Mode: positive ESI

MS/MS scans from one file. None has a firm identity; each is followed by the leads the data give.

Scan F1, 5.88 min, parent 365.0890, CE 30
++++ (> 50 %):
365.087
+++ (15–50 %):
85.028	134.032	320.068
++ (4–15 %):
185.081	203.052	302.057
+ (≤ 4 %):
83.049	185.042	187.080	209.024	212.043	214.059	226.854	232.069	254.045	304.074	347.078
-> Losses from the precursor: H2O to 347.078, CH3NO to 320.068. Small ions: 85.028 C4H5O2+, 83.049 C5H7O+.

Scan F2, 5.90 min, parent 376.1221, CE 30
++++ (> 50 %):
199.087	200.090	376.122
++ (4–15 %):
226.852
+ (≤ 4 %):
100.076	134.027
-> Ion formula probably C18H19N2O7+. What was isolated is the M+1 isotope of that ion.

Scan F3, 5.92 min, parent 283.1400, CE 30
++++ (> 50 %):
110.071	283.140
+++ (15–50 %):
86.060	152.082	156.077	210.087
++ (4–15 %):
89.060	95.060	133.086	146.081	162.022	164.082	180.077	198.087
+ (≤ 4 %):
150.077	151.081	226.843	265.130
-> Ion C12H19N4O4+, likely [M+H]+ of C12H18N4O4; structure open.
Peaks: m/z 86.060 C4H8NO+ | m/z 89.060 C4H9O2+ | m/z 95.060 C5H7N2+ | m/z 110.071 C5H8N3+ | m/z 133.086 C6H13O3+ | m/z 146.081 C6H12NO3+ | m/z 152.082 C7H10N3O+ | m/z 156.077 C6H10N3O2+ | m/z 164.082 C8H10N3O+ | m/z 180.077 C8H10N3O2+ | m/z 198.087 C8H12N3O3+ loss of C4H7NO | m/z 210.087 C9H12N3O3+ loss of C3H7NO | m/z 283.140 C12H19N4O4+ precursor
Structure candidates for C12H18N4O4 [M+H]+, most likely first: CC(=O)CNCCC(=O)NC(Cc1cnc[nH]1)C(=O)O, p=0.29 | O=C(CCNCC1CO1)NC(Cc1cnc[nH]1)C(=O)O (in silico), p=0.09 | CC(C=O)NCCC(=O)NC(Cc1cnc[nH]1)C(=O)O, p=0.04 | none of these, p=0.58
